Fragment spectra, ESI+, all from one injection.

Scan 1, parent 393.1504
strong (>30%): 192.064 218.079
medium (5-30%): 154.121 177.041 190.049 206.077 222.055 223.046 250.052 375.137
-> No confident formula. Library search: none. Observed at 255 s.

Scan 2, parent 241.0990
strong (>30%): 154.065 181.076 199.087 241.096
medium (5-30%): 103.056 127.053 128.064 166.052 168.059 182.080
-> Tentative formulas, best first: C12H18O3P+ (score 0.29, explains 54%); C14H13N2O2+ (score 0.09, explains 60%). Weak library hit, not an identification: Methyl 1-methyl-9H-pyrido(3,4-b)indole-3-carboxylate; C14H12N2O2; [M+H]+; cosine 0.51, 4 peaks. Observed at 210 s.

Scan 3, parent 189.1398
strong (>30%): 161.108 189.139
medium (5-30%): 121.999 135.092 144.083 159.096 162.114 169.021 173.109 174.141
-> [M+H]+ of C12H16N2; best candidate, uncertain: 1,2,3,4,6,7,8,9-Octahydrophenazine, C1CCc2nc3c(nc2C1)CCCC3. Observed at 293 s.

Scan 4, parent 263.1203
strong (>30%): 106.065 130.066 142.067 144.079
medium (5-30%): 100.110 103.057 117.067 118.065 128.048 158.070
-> Ion formula probably C17H15N2O+. This ion alone may not settle the call. Confidence 0.57. Observed at 232 s.
Peak assignments: 130.066 C9H8N+ | 128.048 C9H6N+ | 118.065 C8H8N+ | 106.065 C7H8N+

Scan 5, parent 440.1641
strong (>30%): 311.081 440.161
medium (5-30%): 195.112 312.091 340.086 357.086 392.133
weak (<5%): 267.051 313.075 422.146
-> [M+H]+ of C23H25N3O4S; best candidate, uncertain: COc1ccc(C=CC(=O)NC(=S)N2CC3CC(C2)c2cccc(=O)n2C3)cc1OC. A better scan would help confirm this. Confidence 0.62. Observed at 253 s.
Peak assignments: 440.161 C23H26N3O4S+ precursor | 311.081 C20H11N2O2+ | 267.051 C16H11O2S+ | 195.112 C10H15N2O2+
Structure candidates for C23H25N3O4S [M+H]+, most likely first: COc1ccc(C=CC(=O)NC(=S)N2CC3CC(C2)c2cccc(=O)n2C3)cc1OC: 0.62 | other: 0.38

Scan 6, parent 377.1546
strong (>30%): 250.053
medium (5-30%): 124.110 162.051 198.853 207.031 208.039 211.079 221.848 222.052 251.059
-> [M+H]+ of C19H24N2O4S, probably COc1ccc2c(c1OC)C(=O)N1C(C(=O)NC3CCCCC3)CSC21. Class: Isoindoles and derivatives. Confidence 0.82. Observed at 306 s.
Peak assignments: 250.053 C12H12NO3S+ | 211.079 C11H15O2S+
Structure candidates for C19H24N2O4S [M+H]+, most likely first: COc1ccc2c(c1OC)C(=O)N1C(C(=O)NC3CCCCC3)CSC21: 0.82 | other: 0.18

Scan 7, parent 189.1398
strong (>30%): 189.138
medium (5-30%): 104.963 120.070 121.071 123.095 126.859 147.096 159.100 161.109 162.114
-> Ion formula probably C12H17N2+. A better scan would help confirm this. Observed at 296 s.

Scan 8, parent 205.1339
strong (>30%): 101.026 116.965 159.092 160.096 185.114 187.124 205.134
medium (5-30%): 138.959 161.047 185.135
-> Ion formula probably C12H17N2O+. This ion alone may not settle the call. Some main peaks are unassigned, so the spectrum may be mixed. Observed at 206 s.

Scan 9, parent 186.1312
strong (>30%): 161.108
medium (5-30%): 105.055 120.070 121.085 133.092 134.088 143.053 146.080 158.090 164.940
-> No confident formula. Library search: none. Observed at 263 s.

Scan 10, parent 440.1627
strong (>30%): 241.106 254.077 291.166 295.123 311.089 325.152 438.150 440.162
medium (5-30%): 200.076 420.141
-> Tentative formulas, best first: C23H26N3O4S+ (score 0.17, explains 77%). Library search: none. Observed at 269 s.

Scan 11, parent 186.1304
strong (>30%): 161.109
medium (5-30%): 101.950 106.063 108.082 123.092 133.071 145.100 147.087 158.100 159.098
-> Mass differences fit C2H4 to 158.100. By mass alone: 108.082 C7H10N+. No confident formula. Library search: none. Observed at 260 s.

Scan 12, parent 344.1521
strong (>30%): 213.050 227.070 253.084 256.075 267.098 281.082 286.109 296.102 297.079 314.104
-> C19H21NO5, seen as [M+H]+; assigned to Trimethylcolchicinic acid, COc1cc2c(c(OC)c1OC)-c1ccc(O)c(=O)cc1C(N)CC2. A better scan would help confirm this. Confidence 0.92. Observed at 220 s.
Peak assignments: 314.104 C17H16NO5+ loss of C2H6 | 286.109 C16H16NO4+ loss of C3H6O | 281.082 C17H13O4+ loss of C2H9NO | 256.075 C18H10NO+ loss of CH12O4 | 227.070 C14H11O3+
Structure candidates for C19H21NO5 [M+H]+, most likely first: Trimethylcolchicinic acid, COc1cc2c(c(OC)c1OC)-c1ccc(O)c(=O)cc1C(N)CC2: 0.92 | other: 0.08

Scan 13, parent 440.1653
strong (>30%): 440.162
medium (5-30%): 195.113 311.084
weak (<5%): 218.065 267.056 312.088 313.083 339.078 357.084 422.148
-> Tentative formulas, best first: C23H26N3O4S+ (score 0.09, explains 95%). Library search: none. Observed at 257 s.

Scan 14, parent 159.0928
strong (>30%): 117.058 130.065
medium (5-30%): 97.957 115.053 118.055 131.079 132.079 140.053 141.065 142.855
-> Ion formula probably C10H11N2+. Possibly formed in the source. Confidence 0.86. Observed at 232 s.
Peak assignments: 130.065 C9H8N+ loss of CH3N | 115.053 C9H7+ loss of CH4N2

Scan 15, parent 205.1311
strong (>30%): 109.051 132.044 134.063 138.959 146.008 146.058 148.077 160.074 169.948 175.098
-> Mass differences fit C2H7N to 160.074, C3H9N to 146.058. No confident formula. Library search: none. Observed at 244 s.

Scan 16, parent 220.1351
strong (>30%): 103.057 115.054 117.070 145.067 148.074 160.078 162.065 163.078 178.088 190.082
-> Ion formula probably C13H18NO2+. A better scan would help confirm this. Some main peaks are unassigned, so the spectrum may be mixed. Observed at 199 s.

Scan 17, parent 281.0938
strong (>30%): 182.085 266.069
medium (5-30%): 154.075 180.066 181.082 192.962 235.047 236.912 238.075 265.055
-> Ion formula probably C16H13N2O3+. A better scan would help confirm this. Some main peaks are unassigned, so the spectrum may be mixed. Observed at 200 s.

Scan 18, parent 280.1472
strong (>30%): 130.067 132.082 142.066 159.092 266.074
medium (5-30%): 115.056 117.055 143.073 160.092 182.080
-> Composition C17H18N3O+; not identified further. A better scan would help confirm this. Some main peaks are unassigned, so the spectrum may be mixed. Observed at 227 s.

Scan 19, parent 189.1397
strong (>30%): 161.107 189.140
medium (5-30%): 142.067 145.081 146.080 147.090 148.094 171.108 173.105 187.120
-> [M+H]+ of C12H16N2; best candidate, uncertain: 1,2,3,4,6,7,8,9-Octahydrophenazine, C1CCc2nc3c(nc2C1)CCCC3. Observed at 301 s.

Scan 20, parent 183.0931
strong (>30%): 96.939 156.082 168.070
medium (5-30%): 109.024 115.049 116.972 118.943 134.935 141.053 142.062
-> Mass differences fit HCN to 156.082. No confident formula. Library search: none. Observed at 203 s.

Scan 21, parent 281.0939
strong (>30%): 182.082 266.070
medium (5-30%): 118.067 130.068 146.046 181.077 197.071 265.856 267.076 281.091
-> [M+H]+ of C16H12N2O3; best candidate, uncertain: Picrasidine O, COc1c2n(C)ccc3c-2n(c(=O)c1=O)c1ccccc31. Class: Indolonaphthyridine alkaloids. Confidence 0.52. Observed at 203 s.
Peak assignments: 281.091 C16H13N2O3+ precursor | 197.071 C12H9N2O+ loss of C4H4O2 | 181.077 C12H9N2+ | 118.067 C8H8N+
Structure candidates for C16H12N2O3 [M+H]+, most likely first: Picrasidine O, COc1c2n(C)ccc3c-2n(c(=O)c1=O)c1ccccc31: 0.52 | other: 0.48

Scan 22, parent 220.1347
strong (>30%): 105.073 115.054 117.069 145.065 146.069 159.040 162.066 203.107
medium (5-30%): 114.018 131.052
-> Ion formula probably C13H18NO2+. Some main peaks are unassigned, so the spectrum may be mixed. Observed at 196 s.

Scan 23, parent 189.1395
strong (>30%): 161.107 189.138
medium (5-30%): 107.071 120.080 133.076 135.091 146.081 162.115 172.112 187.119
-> [M+H]+ of C12H16N2; best candidate, uncertain: 1,2,3,4,6,7,8,9-Octahydrophenazine, C1CCc2nc3c(nc2C1)CCCC3. Confidence 0.58. Observed at 283 s.
Peak assignments: 189.138 C12H17N2+ precursor | 172.112 C12H14N+ loss of NH3 | 161.107 C10H13N2+ loss of C2H4 | 135.091 C8H11N2+ loss of C4H6 | 133.076 C8H9N2+ loss of C4H8 | 120.080 C8H10N+ loss of C4H7N
Structure candidates for C12H16N2 [M+H]+, most likely first: 1,2,3,4,6,7,8,9-Octahydrophenazine, C1CCc2nc3c(nc2C1)CCCC3: 0.58 | Ipidacrine, Nc1c2c(nc3c1CCC3)CCCC2: 0.18 | other: 0.24

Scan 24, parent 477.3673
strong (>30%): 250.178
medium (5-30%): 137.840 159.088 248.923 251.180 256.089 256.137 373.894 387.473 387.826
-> Tentative formulas, best first: C28H49N2O4+ (score 0.09, explains 52%). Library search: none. Observed at 289 s.

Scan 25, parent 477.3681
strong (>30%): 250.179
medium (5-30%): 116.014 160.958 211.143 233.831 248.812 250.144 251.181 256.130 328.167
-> Tentative formulas, best first: C28H49N2O4+ (score 0.09, explains 36%). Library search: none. Observed at 291 s.

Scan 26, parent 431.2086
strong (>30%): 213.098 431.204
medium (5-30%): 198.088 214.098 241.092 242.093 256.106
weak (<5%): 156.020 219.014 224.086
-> Likely Cc1cc(C)cc(NC(=O)CCNC(=O)N2CC3CC(C2)c2cccc(=O)n2C3)c1 or a close isomer (C23H28N4O3, [M+Na]+). This ion alone may not settle the call. Confidence 0.80. Observed at 237 s.

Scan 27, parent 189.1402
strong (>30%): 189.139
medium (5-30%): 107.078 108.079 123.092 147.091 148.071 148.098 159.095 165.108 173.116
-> Ion formula probably C12H17N2+. A better scan would help confirm this. Observed at 303 s.

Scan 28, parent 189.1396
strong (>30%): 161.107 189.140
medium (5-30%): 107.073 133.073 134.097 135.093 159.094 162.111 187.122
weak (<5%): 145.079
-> [M+H]+ of C12H16N2; best candidate, uncertain: Ipidacrine, Nc1c2c(nc3c1CCC3)CCCC2. Confidence 0.58. Observed at 255 s.
Peak assignments: 189.140 C12H17N2+ precursor | 161.107 C10H13N2+ loss of C2H4 | 159.094 C10H11N2+ loss of C2H6 | 135.093 C8H11N2+ loss of C4H6 | 134.097 C9H12N+ loss of C3H5N
Structure candidates for C12H16N2 [M+H]+, most likely first: Ipidacrine, Nc1c2c(nc3c1CCC3)CCCC2: 0.58 | 1,2,3,4,6,7,8,9-Octahydrophenazine, C1CCc2nc3c(nc2C1)CCCC3: 0.19 | CC1Cc2nc3c(c(N)c2C1)CCC3: 0.05 | other: 0.18

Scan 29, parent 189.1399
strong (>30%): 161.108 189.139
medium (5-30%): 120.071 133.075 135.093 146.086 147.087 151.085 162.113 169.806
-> [M+H]+ of C12H16N2; best candidate, uncertain: 1,2,3,4,6,7,8,9-Octahydrophenazine, C1CCc2nc3c(nc2C1)CCCC3. Observed at 284 s.

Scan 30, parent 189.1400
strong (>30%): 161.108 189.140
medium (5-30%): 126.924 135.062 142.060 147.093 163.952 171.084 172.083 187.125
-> Ion formula probably C12H17N2+. A better scan would help confirm this. Observed at 304 s.

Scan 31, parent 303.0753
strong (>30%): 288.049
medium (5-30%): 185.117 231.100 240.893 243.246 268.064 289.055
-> Ion formula probably C16H12N2NaO3+. This ion alone may not settle the call. Some main peaks are unassigned, so the spectrum may be mixed. Observed at 211 s.

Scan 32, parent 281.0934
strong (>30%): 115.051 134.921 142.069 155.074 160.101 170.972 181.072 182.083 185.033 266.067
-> [M+H]+ of C16H12N2O3, probably Picrasidine O, COc1c2n(C)ccc3c-2n(c(=O)c1=O)c1ccccc31. Confidence 0.77. Observed at 195 s.
Peak assignments: 115.051 C4H7N2O2+
Structure candidates for C16H12N2O3 [M+H]+, most likely first: Picrasidine O, COc1c2n(C)ccc3c-2n(c(=O)c1=O)c1ccccc31: 0.77 | other: 0.23

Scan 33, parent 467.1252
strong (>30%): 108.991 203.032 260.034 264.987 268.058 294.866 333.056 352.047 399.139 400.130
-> Ion formula probably C30H20NaO4+. This ion alone may not settle the call. Some main peaks are unassigned, so the spectrum may be mixed. Observed at 300 s.

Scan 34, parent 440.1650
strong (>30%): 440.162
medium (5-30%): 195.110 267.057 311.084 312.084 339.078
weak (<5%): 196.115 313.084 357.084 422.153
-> Ion formula probably C23H26N3O4S+. A better scan would help confirm this. Confidence 0.67. Observed at 254 s.
Peak assignments: 440.162 C23H26N3O4S+ precursor | 422.153 C23H24N3O3S+ loss of H2O | 339.078 C18H15N2O3S+

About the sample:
Acquired on: maXis
Study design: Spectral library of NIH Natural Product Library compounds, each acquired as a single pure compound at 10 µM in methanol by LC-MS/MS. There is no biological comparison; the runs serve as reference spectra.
This injection: run type: standard; material: natural product library compound MLS000737867; method: Bruker maXis qTOF, positive ESI, C18 reversed phase LC-MS/MS
Title: NIH Natural Products Library
Repository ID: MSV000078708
